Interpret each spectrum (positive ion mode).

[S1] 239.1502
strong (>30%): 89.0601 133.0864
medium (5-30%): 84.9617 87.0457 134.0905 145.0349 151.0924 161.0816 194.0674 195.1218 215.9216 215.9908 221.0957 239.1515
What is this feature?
Ion formula probably C10H23O6+. It comes off at 34 s.
Ranked candidates for C10H22O6 [M+H]+: 0.36 pentaethylene glycol, OCCOCCOCCOCCOCCO; 0.64 none of these
Peak formulas, by exact mass: m/z 89.0601 C4H9O2+; m/z 133.0864 C6H13O3+; m/z 161.0816 C7H13O4+ loss of C3H10O2; m/z 239.1515 C10H23O6+ (precursor)

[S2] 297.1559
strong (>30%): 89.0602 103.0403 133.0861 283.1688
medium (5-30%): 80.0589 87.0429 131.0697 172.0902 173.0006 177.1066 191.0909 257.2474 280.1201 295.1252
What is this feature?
Tentative formulas, best first: C13H21N4O4+, score 0.63. If right, neutral C13H20N4O4, [M+H]+. Assuming C13H21N4O4+: assigned ions: 133.0861 C6H13O3+, 103.0403 C4H7O3+, 89.0602 C4H9O2+. It comes off at 47 s.

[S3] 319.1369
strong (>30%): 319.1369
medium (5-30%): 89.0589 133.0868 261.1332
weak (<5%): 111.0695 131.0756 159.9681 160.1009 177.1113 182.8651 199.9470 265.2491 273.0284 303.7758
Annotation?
Not annotated. It comes off at 41 s.

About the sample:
Species: Homo sapiens
Acquired on: maXis
Material: feces (swab extract)
Extract: 90% ethanol
Data set: AMG 500 09202016
MassIVE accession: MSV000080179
